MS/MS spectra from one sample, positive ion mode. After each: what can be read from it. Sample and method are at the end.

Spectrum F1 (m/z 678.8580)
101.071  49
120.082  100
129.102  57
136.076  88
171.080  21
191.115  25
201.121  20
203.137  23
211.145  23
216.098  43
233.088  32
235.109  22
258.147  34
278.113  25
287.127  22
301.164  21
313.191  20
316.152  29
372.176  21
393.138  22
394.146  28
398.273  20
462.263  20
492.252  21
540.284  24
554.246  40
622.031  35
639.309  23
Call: By mass alone: 136.076 C8H10NO+, 101.071 C4H9N2O+. Commonly read as 136.076 (tyrosine immonium), though other structures fit. No confident formula. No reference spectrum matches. Retention time: 351 s.

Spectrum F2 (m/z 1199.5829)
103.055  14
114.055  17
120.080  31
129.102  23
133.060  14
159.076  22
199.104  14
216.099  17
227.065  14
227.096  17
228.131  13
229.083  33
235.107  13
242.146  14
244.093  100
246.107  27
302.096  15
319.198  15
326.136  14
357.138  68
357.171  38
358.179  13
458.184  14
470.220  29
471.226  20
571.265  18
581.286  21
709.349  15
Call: By mass alone: 159.076 C6H11N2O3+, 114.055 C5H8NO2+. No confident formula. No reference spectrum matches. Retention time: 424 s.

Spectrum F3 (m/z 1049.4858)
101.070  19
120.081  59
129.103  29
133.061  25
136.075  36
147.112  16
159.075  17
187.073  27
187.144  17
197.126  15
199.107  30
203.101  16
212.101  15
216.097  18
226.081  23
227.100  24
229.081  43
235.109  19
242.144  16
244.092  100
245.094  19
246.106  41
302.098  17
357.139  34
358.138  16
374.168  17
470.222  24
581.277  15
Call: By mass alone: 159.075 C6H11N2O3+, 147.112 C6H15N2O2+. No confident formula. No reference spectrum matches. Retention time: 423 s.

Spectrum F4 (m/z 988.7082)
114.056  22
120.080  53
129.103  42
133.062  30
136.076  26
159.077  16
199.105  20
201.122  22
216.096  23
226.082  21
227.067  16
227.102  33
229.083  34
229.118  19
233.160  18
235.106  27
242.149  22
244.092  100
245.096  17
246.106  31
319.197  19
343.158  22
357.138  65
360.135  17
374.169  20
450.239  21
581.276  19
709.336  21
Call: By mass alone: 136.076 C8H10NO+. Commonly read as 136.076 (tyrosine immonium), though other structures fit. No confident formula. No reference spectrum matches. Retention time: 420 s.

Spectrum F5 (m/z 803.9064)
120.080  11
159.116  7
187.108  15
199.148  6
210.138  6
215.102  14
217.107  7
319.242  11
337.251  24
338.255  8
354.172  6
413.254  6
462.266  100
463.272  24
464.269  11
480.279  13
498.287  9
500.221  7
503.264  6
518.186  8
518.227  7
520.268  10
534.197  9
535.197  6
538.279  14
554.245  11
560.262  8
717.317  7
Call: By mass alone: 159.116 C12H15+. No confident formula. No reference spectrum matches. Retention time: 347 s.

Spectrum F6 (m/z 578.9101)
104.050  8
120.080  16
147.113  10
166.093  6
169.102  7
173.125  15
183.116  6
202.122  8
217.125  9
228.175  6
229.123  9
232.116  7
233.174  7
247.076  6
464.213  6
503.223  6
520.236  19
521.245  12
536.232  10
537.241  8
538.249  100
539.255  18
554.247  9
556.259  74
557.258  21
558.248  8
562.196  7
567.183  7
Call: By mass alone: 104.050 C7H6N+. No confident formula. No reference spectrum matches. Retention time: 385 s.

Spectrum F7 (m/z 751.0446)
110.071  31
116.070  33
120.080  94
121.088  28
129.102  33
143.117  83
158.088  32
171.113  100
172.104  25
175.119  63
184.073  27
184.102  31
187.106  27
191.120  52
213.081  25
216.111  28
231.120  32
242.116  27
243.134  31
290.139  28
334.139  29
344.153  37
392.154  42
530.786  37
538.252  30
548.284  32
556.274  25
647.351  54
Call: By mass alone: 116.070 C5H10NO2+. No confident formula. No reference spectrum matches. Retention time: 398 s.

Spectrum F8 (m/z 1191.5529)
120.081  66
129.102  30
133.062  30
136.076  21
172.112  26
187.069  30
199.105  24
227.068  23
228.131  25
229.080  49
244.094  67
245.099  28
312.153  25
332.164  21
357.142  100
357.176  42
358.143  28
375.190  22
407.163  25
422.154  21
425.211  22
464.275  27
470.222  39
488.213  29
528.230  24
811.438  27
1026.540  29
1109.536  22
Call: By mass alone: 172.112 C12H14N+, 136.076 C8H10NO+. Commonly read as 136.076 (tyrosine immonium), though other structures fit. No confident formula. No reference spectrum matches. Retention time: 429 s.

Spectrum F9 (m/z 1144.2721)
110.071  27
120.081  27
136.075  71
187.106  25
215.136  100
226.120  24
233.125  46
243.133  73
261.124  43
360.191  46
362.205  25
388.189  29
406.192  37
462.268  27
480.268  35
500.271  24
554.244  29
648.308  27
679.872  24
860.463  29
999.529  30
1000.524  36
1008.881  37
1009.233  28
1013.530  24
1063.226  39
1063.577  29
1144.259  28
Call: By mass alone: 110.071 C5H8N3+. Commonly read as 110.071 (histidine immonium), though other structures fit. No confident formula. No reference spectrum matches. Retention time: 368 s.

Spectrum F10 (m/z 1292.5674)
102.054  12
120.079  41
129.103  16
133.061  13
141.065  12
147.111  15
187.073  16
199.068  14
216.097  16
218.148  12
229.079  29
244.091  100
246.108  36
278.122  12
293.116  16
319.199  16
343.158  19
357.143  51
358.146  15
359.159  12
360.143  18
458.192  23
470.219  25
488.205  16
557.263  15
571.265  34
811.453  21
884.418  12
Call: By mass alone: 141.065 C6H9N2O2+, 102.054 C4H8NO2+. No confident formula. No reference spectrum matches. Retention time: 422 s.

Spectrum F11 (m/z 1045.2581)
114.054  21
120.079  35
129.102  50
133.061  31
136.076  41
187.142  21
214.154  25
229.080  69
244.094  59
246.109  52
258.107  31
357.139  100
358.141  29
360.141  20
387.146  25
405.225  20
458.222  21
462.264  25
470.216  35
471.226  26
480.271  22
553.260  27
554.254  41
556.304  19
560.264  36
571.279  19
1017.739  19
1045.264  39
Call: By mass alone: 136.076 C8H10NO+, 114.054 C5H8NO2+. Commonly read as 136.076 (tyrosine immonium), though other structures fit. No confident formula. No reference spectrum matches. Retention time: 359 s.

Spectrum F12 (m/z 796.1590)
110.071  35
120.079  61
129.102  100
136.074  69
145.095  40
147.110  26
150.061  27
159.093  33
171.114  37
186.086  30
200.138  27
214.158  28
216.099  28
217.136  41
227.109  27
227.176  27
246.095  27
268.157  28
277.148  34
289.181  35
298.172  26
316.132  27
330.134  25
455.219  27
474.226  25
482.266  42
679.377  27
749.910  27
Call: By mass alone: 110.071 C5H8N3+. Commonly read as 110.071 (histidine immonium), though other structures fit. No confident formula. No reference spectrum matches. Retention time: 404 s.

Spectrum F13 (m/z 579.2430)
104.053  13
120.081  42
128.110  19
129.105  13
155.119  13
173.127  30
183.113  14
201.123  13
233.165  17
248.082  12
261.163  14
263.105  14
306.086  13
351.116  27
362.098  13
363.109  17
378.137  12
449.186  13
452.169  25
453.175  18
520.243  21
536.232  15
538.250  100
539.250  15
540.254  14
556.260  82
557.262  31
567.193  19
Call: No confident formula. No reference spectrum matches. Retention time: 383 s.

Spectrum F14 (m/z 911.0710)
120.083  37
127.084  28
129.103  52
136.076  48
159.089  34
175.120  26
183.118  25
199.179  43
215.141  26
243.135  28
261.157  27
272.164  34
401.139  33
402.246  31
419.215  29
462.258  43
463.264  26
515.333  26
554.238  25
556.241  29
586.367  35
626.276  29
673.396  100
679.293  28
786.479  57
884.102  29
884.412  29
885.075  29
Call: By mass alone: 136.076 C8H10NO+. Commonly read as 136.076 (tyrosine immonium), though other structures fit. No confident formula. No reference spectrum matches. Retention time: 366 s.

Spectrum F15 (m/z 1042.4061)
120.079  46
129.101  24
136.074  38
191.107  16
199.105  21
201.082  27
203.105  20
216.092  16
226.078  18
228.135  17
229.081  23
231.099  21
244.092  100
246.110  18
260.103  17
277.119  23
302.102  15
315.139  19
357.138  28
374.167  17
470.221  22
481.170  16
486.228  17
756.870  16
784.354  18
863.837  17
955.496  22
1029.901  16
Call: No confident formula. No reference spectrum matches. Retention time: 427 s.

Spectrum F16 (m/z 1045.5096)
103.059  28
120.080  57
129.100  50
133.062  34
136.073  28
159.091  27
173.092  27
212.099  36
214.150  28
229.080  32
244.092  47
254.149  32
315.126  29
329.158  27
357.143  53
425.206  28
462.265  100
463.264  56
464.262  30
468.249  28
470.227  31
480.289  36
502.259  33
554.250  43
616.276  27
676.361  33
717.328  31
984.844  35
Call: By mass alone: 159.091 C10H11N2+. Commonly read as 159.091 (tryptophan immonium), though other structures fit. No confident formula. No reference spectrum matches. Retention time: 362 s.

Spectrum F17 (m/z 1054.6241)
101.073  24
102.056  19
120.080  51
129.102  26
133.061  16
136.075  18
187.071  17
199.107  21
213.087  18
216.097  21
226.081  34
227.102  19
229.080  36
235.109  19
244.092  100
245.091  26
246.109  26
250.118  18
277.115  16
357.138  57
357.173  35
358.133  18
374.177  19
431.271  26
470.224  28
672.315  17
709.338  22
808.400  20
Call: No confident formula. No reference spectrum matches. Retention time: 420 s.

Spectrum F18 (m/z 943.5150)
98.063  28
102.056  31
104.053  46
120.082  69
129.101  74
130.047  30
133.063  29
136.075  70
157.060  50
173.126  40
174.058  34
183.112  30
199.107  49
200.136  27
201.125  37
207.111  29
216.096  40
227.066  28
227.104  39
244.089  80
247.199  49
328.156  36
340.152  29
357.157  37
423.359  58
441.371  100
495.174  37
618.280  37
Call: By mass alone: 157.060 C6H9N2O3+. No confident formula. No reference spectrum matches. Retention time: 424 s.

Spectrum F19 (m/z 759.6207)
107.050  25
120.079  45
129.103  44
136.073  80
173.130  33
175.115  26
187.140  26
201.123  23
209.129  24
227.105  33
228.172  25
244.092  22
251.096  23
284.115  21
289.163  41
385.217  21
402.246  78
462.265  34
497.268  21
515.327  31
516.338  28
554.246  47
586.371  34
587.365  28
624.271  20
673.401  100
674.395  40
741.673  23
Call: By mass alone: 107.050 C7H7O+. No confident formula. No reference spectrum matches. Retention time: 352 s.

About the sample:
Organism: Mus musculus
Instrument: maXis
Preparation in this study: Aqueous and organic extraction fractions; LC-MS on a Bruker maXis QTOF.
This injection: extract: aqueous
Study: Mouse dataset
